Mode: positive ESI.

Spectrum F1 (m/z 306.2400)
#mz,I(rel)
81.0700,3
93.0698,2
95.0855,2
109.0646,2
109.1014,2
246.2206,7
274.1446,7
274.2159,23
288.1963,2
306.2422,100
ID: Fragments with one fitting formula: 109.1014 C8H13+, 95.0855 C7H11+, 93.0698 C7H9+, 81.0700 C6H9+. No formula scored well. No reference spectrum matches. Observed at 306 s.

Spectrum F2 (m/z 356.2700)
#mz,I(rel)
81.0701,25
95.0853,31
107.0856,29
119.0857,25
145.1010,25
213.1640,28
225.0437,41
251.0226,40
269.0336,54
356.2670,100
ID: Fragments with one fitting formula: 145.1010 C11H13+, 119.0857 C9H11+, 107.0856 C8H11+, 95.0853 C7H11+, 81.0701 C6H9+. No formula scored well. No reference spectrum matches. Observed at 301 s.

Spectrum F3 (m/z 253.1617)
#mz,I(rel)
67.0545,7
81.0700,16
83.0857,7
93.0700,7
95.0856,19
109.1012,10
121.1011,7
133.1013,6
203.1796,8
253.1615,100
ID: Fragments with one fitting formula: 121.1011 C9H13+, 109.1012 C8H13+, 95.0856 C7H11+, 81.0700 C6H9+, 67.0545 C5H7+. Candidate ion formulas, none certain: C15H25OS+ (100% of fragment height). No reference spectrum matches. Observed at 306 s.

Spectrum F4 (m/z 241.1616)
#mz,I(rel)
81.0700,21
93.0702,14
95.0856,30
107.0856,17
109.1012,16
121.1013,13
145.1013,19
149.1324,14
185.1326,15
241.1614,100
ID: C14H25OS+; most likely C14H24OS as [M+H]+. No structure assigned. A better scan would help confirm this. (p = 0.80). Observed at 297 s.

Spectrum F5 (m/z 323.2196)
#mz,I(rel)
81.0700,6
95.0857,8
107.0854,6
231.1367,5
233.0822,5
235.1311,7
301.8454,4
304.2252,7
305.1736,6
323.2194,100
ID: Tentative composition C17H32NaO4+. This spectrum alone may not be enough to confirm it. Observed at 297 s.

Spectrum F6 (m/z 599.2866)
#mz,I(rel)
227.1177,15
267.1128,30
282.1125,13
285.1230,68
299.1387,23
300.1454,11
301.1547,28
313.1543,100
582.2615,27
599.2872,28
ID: Losses from the precursor: NH3 to 582.2615. Peaks explained: 313.1543 C18H21N2O3+, 301.1547 C17H21N2O3+, 285.1230 C16H17N2O3+, 267.1128 C16H15N2O2+. [M+H]+ of C34H38N4O6; a weak lead is C=CC1=C(C)C(=Cc2[nH]c(Cc3[nH]c(C=C4NC(=O)C(C)=C4C=C)c(C)c3CCC(=O)O)c(CCC(=O)OC)c2C)NC1=O or something close to it. (p = 0.51). Observed at 294 s.
Possible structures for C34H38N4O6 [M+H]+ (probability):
C=CC1=C(C)C(=Cc2[nH]c(Cc3[nH]c(C=C4NC(=O)C(C)=C4C=C)c(C)c3CCC(=O)O)c(CCC(=O)OC)c2C)NC1=O: 13%
C=CC1=C(C)C(=O)NC1=Cc1[nH]c(Cc2[nH]c(C=C3NC(=O)C(C)=C3C=C)c(C)c2CCC(=O)OC)c(CCC(=O)O)c1C: 4%
something else: 83%

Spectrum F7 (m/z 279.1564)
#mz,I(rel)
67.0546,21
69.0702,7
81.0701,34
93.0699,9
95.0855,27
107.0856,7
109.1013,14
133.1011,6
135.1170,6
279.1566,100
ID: Main product ions: 95.0855 C7H11+, 81.0701 C6H9+, 67.0546 C5H7+. Tentative composition C14H24NaO4+. (p = 0.59). Observed at 293 s.

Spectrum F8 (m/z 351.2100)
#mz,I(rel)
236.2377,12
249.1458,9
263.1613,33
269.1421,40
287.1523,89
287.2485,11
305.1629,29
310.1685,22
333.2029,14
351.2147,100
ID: No formula scored well. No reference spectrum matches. Observed at 302 s.

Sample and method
Organism: Mus musculus
MS platform: Q Exactive
Preparation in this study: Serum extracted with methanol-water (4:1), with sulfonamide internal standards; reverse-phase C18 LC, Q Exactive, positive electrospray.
Treatment: sleep deprivation
Method: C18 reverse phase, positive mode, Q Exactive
Material: serum
Strain: C57BL/6N
Extract: methanol-water (4:1)
Title: ONR Primary - plasma
MassIVE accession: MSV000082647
